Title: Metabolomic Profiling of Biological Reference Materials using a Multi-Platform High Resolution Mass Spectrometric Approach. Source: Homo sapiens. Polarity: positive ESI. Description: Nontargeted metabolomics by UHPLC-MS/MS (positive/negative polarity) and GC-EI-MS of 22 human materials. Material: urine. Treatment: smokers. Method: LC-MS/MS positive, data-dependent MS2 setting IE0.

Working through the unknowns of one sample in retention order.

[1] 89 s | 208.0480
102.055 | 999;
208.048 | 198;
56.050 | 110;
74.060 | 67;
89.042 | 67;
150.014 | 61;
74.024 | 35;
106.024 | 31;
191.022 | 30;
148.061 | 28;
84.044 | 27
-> Tentatively 3-methylhistidine, Cn1cncc1CC(N)C(=O)O (C7H11N3O2, [M+K]+). Likely class: Carboxylic acids and derivatives. This ion alone may not settle the call.
Peak assignments: 208.048 = C7H11KN3O2+ precursor | 102.055 = C4H8NO2+ | 74.060 = C3H8NO+ | 56.050 = C3H6N+

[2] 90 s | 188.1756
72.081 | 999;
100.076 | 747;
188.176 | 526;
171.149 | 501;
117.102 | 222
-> Likely N8-Acetylspermidine, CC(=O)NCCCCNCCCN or a close isomer (C9H21N3O, [M+H]+). Likely class: Carboximidic acids and derivatives.
Structure candidates for C9H21N3O [M+H]+, most likely first: N1-Acetylspermidine, CC(=O)NCCCNCCCCN, p=30% | N8-Acetylspermidine, CC(=O)NCCCCNCCCN, p=6% | something else, p=64%
Peak assignments: 188.176 = C9H22N3O+ precursor | 171.149 = C9H19N2O+ loss of NH3 | 117.102 = C5H13N2O+ loss of C4H9N | 100.076 = C5H10NO+ loss of C4H12N2 | 72.081 = C4H10N+

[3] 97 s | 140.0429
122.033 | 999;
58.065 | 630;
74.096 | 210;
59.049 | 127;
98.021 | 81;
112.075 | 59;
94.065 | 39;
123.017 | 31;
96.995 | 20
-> Mass differences fit H2O to 122.033.

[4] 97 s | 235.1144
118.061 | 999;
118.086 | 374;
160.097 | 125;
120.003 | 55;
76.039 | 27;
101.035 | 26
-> The ion at 118.061 would be the monomer if this is a proton-bound dimer. Small ions: 160.097 C7H14NO3+.

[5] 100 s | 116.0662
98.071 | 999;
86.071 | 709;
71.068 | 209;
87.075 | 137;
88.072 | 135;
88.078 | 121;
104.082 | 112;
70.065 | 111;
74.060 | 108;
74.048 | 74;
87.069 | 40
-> Mass differences fit CO to 88.072.

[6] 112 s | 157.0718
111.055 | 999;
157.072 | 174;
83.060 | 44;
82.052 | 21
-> Tentative composition C5H9N4O2+. This ion alone may not settle the call.

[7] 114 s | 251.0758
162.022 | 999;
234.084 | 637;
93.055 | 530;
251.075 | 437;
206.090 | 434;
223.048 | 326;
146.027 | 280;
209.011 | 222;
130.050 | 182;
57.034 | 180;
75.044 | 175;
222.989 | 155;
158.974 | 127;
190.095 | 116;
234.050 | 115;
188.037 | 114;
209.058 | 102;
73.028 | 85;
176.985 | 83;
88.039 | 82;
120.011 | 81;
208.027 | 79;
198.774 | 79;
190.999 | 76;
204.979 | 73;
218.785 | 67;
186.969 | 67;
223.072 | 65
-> Mass differences fit NH3 to 234.050, C6H8O6 to 75.044. Small ions: 130.050 C5H8NO3+, 93.055 C3H9O3+, 88.039 C3H6NO2+, 75.044 C3H7O2+, 73.028 C3H5O2+, 57.034 C3H5O+.

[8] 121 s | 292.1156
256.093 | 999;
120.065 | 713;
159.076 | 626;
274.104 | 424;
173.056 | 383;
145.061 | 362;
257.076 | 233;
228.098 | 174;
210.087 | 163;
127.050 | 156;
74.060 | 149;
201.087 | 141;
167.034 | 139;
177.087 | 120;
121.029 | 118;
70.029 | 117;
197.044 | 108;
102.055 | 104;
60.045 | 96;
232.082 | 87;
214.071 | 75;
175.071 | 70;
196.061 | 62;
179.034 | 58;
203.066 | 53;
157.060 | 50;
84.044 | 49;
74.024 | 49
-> Small ions: 173.056 C6H9N2O4+, 159.076 C6H11N2O3+, 145.061 C5H9N2O3+, 127.050 C5H7N2O2+, 120.065 C4H10NO3+, 102.055 C4H8NO2+, 74.060 C3H8NO+, 70.029 C3H4NO+, 60.045 C2H6NO+.

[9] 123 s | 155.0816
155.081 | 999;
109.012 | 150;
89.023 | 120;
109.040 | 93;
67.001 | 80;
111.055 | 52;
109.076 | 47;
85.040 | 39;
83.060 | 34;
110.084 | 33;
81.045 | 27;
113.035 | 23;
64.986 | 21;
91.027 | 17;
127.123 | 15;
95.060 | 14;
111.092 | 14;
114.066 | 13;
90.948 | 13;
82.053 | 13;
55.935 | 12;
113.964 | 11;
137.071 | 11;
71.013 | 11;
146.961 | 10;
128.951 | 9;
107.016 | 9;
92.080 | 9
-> Tentative composition C7H11N2O2+.

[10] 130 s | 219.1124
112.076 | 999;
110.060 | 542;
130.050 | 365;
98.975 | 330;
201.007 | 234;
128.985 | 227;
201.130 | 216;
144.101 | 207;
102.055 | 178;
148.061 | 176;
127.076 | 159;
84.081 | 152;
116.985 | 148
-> Tentative composition C12H15N2O2+.
Peak assignments: 127.076 = C7H11O2+ loss of C5H4N2 | 112.076 = C6H10NO+ | 110.060 = C6H8NO+ | 102.055 = C4H8NO2+ | 84.081 = C5H10N+

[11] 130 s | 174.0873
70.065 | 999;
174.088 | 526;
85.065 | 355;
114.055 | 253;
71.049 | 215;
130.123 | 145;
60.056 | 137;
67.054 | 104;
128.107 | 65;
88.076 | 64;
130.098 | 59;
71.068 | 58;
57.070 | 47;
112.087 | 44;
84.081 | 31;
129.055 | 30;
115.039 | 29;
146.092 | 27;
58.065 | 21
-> C6H12N3O3+; most likely C6H11N3O3 as [M+H]+. No structure assigned.
Structure candidates for C6H11N3O3 [M+H]+, most likely first: 2-oxoarginine, N=C(N)NCCCC(=O)C(=O)O, p=38% | 5-(hydrazinylmethylideneamino)-2-oxopentanoic acid, NN=CNCCCC(=O)C(=O)O, p=6% | something else, p=56%
Peak assignments: 174.088 = C6H12N3O3+ precursor | 130.098 = C5H12N3O+ loss of CO2 | 114.055 = C5H8NO2+ loss of CH4N2O | 112.087 = C5H10N3+ loss of CH2O3 | 88.076 = C4H10NO+ loss of C2H2N2O2 | 85.065 = C5H9O+ loss of CH3N3O2 | 71.049 = C4H7O+ | 70.065 = C4H8N+ | 67.054 = C5H7+ | 57.070 = C4H9+

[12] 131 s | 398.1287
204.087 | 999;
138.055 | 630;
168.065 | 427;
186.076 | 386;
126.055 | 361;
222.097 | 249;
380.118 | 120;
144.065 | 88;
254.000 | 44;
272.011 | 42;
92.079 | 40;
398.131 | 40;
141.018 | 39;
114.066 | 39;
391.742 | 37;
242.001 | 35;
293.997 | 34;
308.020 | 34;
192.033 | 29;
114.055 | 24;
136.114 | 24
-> [M+H]+ of C14H23NO12; a weak lead is beta-GlcpA-(1->3)-GalpNAc, CC(=O)NC1C(O)OC(CO)C(O)C1OC1OC(C(=O)O)C(O)C(O)C1O or something close to it. Likely class: Organooxygen compounds.
Structure candidates for C14H23NO12 [M+H]+, most likely first: beta-GlcpA-(1->3)-GalpNAc, CC(=O)NC1C(O)OC(CO)C(O)C1OC1OC(C(=O)O)C(O)C(O)C1O, p=57% | alpha-GlcNAc-(1->4)-GlcA, CC(=O)NC1C(OC2C(C(=O)O)OC(O)C(O)C2O)OC(CO)C(O)C1O, p=4% | something else, p=39%
Peak assignments: 398.131 = C14H24NO12+ precursor | 380.118 = C14H22NO11+ loss of H2O | 222.097 = C8H16NO6+ | 204.087 = C8H14NO5+ | 186.076 = C8H12NO4+ | 168.065 = C8H10NO3+ | 144.065 = C6H10NO3+ | 138.055 = C7H8NO2+ | 126.055 = C6H8NO2+

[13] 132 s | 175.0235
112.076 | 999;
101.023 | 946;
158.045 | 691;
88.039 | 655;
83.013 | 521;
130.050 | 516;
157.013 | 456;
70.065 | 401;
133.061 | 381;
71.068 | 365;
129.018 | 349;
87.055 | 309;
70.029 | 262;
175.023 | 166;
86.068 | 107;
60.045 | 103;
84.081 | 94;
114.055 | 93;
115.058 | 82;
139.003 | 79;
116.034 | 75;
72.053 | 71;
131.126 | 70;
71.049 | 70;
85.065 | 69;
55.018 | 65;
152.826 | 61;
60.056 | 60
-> Mass differences fit H2O to 157.013, CH2O2 to 129.018, C2H2O3 to 101.023. Small ions: 157.013 C6H5O5+, 129.018 C5H5O4+, 101.023 C4H5O3+, 83.013 C4H3O2+, 71.049 C4H7O+, 70.029 C3H4NO+, 55.018 C3H3O+.

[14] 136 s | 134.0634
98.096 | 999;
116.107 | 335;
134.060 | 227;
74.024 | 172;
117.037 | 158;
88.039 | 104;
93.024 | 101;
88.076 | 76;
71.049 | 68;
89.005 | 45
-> Mass differences fit NH3 to 117.037. Small ions: 88.076 C4H10NO+, 71.049 C4H7O+.

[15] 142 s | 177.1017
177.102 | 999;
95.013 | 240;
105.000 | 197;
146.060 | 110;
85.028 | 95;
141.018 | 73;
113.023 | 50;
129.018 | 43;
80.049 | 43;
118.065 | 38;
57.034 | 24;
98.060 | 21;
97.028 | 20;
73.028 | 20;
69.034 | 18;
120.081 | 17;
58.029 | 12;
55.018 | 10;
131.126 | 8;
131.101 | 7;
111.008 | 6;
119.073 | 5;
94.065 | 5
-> Mass differences fit CH5N to 146.060. Small ions: 120.081 C8H10N+, 118.065 C8H8N+, 98.060 C5H8NO+, 80.049 C5H6N+, 69.034 C4H5O+, 58.029 C2H4NO+, 57.034 C3H5O+.

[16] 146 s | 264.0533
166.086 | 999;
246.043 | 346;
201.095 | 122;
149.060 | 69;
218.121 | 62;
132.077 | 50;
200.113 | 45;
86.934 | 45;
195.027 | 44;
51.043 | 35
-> C9H14NO6S+; most likely C9H13NO6S as [M+H]+. No structure assigned.
Structure candidates for C9H13NO6S [M+H]+, most likely first: epinephrine sulfate, CNCC(O)c1ccc(OS(=O)(=O)O)c(O)c1, p=39% | CNCC(O)c1ccc(O)c(OS(=O)(=O)O)c1, p=11% | something else, p=50%
Peak assignments: 246.043 = C9H12NO5S+ loss of H2O | 166.086 = C9H12NO2+ loss of H2O4S

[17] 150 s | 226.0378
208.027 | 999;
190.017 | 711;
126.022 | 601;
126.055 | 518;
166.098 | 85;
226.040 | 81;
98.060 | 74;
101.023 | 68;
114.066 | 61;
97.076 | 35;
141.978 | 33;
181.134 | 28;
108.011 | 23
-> [M+H]+ of C6H11NO6S, probably succinoyltaurine, O=C(O)CCC(=O)NCCS(=O)(=O)O.
Structure candidates for C6H11NO6S [M+H]+, most likely first: succinoyltaurine, O=C(O)CCC(=O)NCCS(=O)(=O)O, p=78% | something else, p=22%
Peak assignments: 226.040 = C6H12NO6S+ precursor | 208.027 = C6H10NO5S+ loss of H2O | 190.017 = C6H8NO4S+ loss of 2 H2O | 126.055 = C6H8NO2+ loss of H4O4S | 126.022 = C2H8NO3S+ | 101.023 = C4H5O3+ from *C(=O)CCC(=O)O | 98.060 = C5H8NO+

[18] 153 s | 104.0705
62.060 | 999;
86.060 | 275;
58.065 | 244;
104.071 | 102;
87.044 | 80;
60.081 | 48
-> Tentatively N-(2-Hydroxyethyl)acetamide, CC(=O)NCCO (C4H9NO2, [M+H]+). A better scan would help confirm this.
Structure candidates for C4H9NO2 [M+H]+, most likely first: N-(2-Hydroxyethyl)acetamide, CC(=O)NCCO, p=67% | 2-aminoethyl Acetate, CC(=O)OCCN, p=3% | something else, p=30%
Peak assignments: 104.071 = C4H10NO2+ precursor | 87.044 = C4H7O2+ loss of NH3 | 86.060 = C4H8NO+ loss of H2O | 62.060 = C2H8NO+ loss of C2H2O | 60.081 = C3H10N+ loss of CO2 | 58.065 = C3H8N+ loss of CH2O2

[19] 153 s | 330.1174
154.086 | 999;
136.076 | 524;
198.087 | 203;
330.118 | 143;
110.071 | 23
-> Mass differences fit C6H8O6 to 154.086. Small ions: 154.086 C8H12NO2+, 136.076 C8H10NO+. Often a marker: 136.076 (tyrosine immonium); isomers are possible.
